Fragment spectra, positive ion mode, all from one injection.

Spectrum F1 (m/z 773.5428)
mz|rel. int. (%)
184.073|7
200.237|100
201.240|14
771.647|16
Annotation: Tentative composition C39H79N2NaO9P+. This ion alone may not settle the call. RT = 572 s.
Annotated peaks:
- m/z 200.237 C13H30N+

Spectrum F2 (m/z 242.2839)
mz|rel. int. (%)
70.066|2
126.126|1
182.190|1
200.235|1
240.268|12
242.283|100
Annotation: Ion formula C16H36N+; adduct and structure open. RT = 585 s

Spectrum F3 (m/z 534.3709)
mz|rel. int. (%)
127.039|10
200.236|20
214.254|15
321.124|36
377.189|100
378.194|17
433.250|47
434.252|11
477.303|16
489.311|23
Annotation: Mass differences fit C2H7N to 489.311. Fragments with one fitting formula: 127.039 C6H7O3+. RT = 594 s

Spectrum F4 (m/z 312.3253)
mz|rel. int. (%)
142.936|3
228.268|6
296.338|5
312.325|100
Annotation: Tentative composition C20H42NO+. RT = 600 s

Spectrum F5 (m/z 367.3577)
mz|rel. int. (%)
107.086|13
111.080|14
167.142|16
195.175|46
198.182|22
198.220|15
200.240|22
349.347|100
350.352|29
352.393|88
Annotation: Tentative composition C24H47O2+. RT = 604 s

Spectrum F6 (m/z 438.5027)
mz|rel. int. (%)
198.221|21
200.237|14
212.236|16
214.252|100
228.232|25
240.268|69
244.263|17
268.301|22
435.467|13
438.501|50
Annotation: Tentative composition C30H64N+. RT = 606 s.
Annotated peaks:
- m/z 198.221 C13H28N+
- m/z 200.237 C13H30N+
- m/z 212.236 C14H30N+
- m/z 214.252 C14H32N+
- m/z 240.268 C16H34N+
- m/z 438.501 C30H64N+ precursor

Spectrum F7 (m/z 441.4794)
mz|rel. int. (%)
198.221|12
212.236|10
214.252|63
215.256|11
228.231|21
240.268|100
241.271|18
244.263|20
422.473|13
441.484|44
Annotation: Ranked ion formulas (unconfirmed): C28H61N2O+ (score 0.34, explains 60%). RT = 607 s

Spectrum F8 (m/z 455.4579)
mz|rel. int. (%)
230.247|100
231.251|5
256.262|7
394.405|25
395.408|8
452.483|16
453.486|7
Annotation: Ranked ion formulas (unconfirmed): C28H59N2O2+ (score 0.59, explains 69%). Top candidate: [M+H]+ of C28H58N2O2. Under C28H59N2O2+: main product ions: 394.405 C26H52NO+, 256.262 C16H34NO+, 230.247 C14H32NO+. RT = 609 s

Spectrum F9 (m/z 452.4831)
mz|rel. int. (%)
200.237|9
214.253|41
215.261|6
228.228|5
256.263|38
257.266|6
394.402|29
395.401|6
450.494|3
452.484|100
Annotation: Ranked ion formulas (unconfirmed): C30H62NO+ (score 0.87, explains 49%). Top candidate: [M+H]+ of C30H61NO. Under C30H62NO+: peaks explained: 394.402 C26H52NO+, 256.263 C16H34NO+, 214.253 C14H32N+, 200.237 C13H30N+. RT = 615 s

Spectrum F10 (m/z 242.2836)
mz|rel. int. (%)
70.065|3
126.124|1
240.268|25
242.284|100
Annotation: Ion formula C16H36N+; adduct and structure open. RT = 618 s

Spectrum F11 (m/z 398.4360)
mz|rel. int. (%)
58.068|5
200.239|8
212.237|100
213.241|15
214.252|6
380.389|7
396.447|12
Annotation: Ranked ion formulas (unconfirmed): C26H56NO+ (score 0.62, explains 41%). Top candidate: [M+H]+ of C26H55NO. Under C26H56NO+: main product ions: 214.252 C14H32N+, 212.237 C14H30N+. RT = 618 s

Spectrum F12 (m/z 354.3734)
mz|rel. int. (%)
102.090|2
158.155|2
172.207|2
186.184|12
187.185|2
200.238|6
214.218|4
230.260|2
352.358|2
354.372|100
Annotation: Ion formula C23H48NO+; adduct and structure open. A better scan would help confirm this. RT = 626 s

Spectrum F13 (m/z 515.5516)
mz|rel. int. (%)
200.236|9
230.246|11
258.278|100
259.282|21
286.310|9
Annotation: Tentative composition C32H71N2O2+. RT = 626 s.
Annotated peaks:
- m/z 200.236 C13H30N+
- m/z 230.246 C14H32NO+
- m/z 258.278 C16H36NO+
- m/z 286.310 C18H40NO+

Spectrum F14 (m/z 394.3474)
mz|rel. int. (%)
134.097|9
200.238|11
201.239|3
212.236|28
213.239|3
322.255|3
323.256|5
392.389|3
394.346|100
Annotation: Tentatively DODPA, CC(C)(C)CC(C)(C)c1ccc(Nc2ccc(C(C)(C)CC(C)(C)C)cc2)cc1 (C28H43N, [M+H]+). RT = 628 s

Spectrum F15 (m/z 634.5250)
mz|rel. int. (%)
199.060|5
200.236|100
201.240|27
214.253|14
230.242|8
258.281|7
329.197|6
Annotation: Ranked ion formulas (unconfirmed): C35H72NO8+ (score 0.32, explains 51%). RT = 633 s

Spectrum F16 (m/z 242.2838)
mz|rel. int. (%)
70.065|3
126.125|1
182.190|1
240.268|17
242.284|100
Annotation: Ion formula C16H36N+; adduct and structure open. RT = 650 s

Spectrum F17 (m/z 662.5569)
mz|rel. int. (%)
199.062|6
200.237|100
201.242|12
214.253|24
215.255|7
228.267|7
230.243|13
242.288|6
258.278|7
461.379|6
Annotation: Ranked ion formulas (unconfirmed): C37H76NO8+ (score 0.24, explains 56%). RT = 652 s

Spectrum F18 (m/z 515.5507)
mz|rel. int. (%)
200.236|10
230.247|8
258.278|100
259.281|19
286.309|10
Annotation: Tentative composition C32H71N2O2+. RT = 657 s.
Annotated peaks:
- m/z 200.236 C13H30N+
- m/z 230.247 C14H32NO+
- m/z 258.278 C16H36NO+
- m/z 286.309 C18H40NO+

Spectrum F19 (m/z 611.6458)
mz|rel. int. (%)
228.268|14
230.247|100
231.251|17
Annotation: Ranked ion formulas (unconfirmed): C39H83N2O2+ (score 0.21, explains 67%). RT = 660 s

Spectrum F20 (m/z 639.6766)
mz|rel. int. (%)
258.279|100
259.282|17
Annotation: Ranked ion formulas (unconfirmed): C41H87N2O2+ (score 0.71, explains 66%). RT = 662 s

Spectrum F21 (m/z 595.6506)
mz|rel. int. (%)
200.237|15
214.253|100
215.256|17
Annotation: Ranked ion formulas (unconfirmed): C39H83N2O+ (score 0.37, explains 67%). RT = 662 s

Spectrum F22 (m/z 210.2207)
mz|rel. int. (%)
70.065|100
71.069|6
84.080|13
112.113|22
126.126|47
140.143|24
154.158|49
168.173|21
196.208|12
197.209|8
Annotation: Ion C14H28N+, likely [M+H]+ of C14H27N; structure open. RT = 678 s.
Annotated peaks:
- m/z 70.065 C4H8N+
- m/z 84.080 C5H10N+
- m/z 126.126 C8H16N+ (loss of C6H12)
- m/z 140.143 C9H18N+ (loss of C5H10)
- m/z 154.158 C10H20N+ (loss of C4H8)
- m/z 168.173 C11H22N+ (loss of C3H6)

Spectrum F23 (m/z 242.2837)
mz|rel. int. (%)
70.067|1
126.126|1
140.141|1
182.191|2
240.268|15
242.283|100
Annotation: Ion formula C16H36N+; adduct and structure open. RT = 681 s

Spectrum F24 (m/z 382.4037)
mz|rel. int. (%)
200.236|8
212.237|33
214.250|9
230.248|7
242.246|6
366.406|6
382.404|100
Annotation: Tentative composition C25H52NO+. RT = 689 s.
Annotated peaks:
- m/z 200.236 C13H30N+
- m/z 212.237 C14H30N+
- m/z 242.246 C15H32NO+
- m/z 382.404 C25H52NO+ precursor

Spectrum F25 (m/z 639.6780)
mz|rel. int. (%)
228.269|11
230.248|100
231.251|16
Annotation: Ranked ion formulas (unconfirmed): C41H87N2O2+ (score 0.53, explains 68%). Under C41H87N2O2+: peaks explained: 230.248 C14H32NO+, 228.269 C15H34N+. RT = 697 s

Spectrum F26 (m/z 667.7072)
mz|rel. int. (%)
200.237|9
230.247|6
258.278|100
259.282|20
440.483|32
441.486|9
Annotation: Tentative composition C43H91N2O2+. RT = 700 s.
Annotated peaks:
- m/z 200.237 C13H30N+
- m/z 230.247 C14H32NO+
- m/z 258.278 C16H36NO+
Possible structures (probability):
- N-(1-hydroxyhexadecan-2-yl)heptacosanamide, CCCCCCCCCCCCCCCCCCCCCCCCCCC(=O)NC(CO)CCCCCCCCCCCCCC as [M+NH4]+: 0.26
- avridine, CCCCCCCCCCCCCCCCCCN(CCCCCCCCCCCCCCCCCC)CCCN(CCO)CCO as [M+H]+: 0.06
- other: 0.68

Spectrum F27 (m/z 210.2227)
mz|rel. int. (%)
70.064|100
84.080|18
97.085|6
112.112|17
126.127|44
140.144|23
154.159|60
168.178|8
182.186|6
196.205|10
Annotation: Ion C14H28N+, likely [M+H]+ of C14H27N; structure open. RT = 721 s.
Annotated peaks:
- m/z 70.064 C4H8N+
- m/z 84.080 C5H10N+
- m/z 112.112 C7H14N+ (loss of C7H14)
- m/z 126.127 C8H16N+ (loss of C6H12)
- m/z 196.205 C13H26N+ (loss of CH2)

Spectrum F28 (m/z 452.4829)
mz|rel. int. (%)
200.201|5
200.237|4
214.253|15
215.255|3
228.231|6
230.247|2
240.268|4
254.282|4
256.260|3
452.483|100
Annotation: Ion C30H62NO+, likely [M+H]+ of C30H61NO; structure open. RT = 724 s.
Annotated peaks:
- m/z 200.201 C12H26NO+
- m/z 200.237 C13H30N+
- m/z 228.231 C14H30NO+
- m/z 230.247 C14H32NO+
- m/z 240.268 C16H34N+
- m/z 254.282 C17H36N+
- m/z 452.483 C30H62NO+ precursor
Possible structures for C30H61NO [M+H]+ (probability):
- N-tetradecylhexadecanamide, CCCCCCCCCCCCCCCC(=O)NCCCCCCCCCCCCCC: 0.46
- N-octadecyldodecanamide, CCCCCCCCCCCCCCCCCCNC(=O)CCCCCCCCCCC: 0.07
- N-hexadecyltetradecanamide, CCCCCCCCCCCCCCCCNC(=O)CCCCCCCCCCCCC: 0.04
- N-dodecyloctadecanamide, CCCCCCCCCCCCCCCCCC(=O)NCCCCCCCCCCCC: 0.04
- other: 0.39

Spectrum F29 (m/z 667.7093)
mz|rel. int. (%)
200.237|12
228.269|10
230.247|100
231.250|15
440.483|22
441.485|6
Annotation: Ranked ion formulas (unconfirmed): C43H91N2O2+ (score 0.65, explains 64%). Under C43H91N2O2+: fragment formulas: 440.483 C29H62NO+, 230.247 C14H32NO+, 228.269 C15H34N+, 200.237 C13H30N+. RT = 745 s

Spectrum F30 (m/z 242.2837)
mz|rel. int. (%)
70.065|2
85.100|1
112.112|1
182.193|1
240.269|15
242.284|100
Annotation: Ion formula C16H36N+; adduct and structure open. RT = 746 s

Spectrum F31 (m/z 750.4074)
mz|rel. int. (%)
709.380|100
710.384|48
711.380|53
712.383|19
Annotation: Ranked ion formulas (unconfirmed): C39H60NO13+ (score 0.25, explains 95%). RT = 785 s

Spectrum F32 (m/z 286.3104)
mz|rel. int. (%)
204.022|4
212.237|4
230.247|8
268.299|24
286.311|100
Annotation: A weak lead: SPB 18:0;O, C18H39NO, [M+H]+. RT = 789 s.
Annotated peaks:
- m/z 212.237 C14H30N+ (loss of C4H10O)
- m/z 230.247 C14H32NO+ (loss of C4H8)
- m/z 268.299 C18H38N+ (loss of H2O)
- m/z 286.311 C18H40NO+ precursor

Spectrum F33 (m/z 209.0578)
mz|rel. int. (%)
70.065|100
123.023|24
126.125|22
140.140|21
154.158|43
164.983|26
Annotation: Fragments with one fitting formula: 70.065 C4H8N+. Possible markers: 70.065 (proline immonium). RT = 826 s

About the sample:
Source given for the study: food metagenome
Acquired on: maXis
Preparation in this study: Standard ethanol extraction of liquid foods; C18 reversed-phase UHPLC on a Bruker maXis Impact, positive polarity data-dependent MS/MS.
Sample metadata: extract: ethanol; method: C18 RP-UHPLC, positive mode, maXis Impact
Study: GFOP - Food - Plate8 normalLQ
Repository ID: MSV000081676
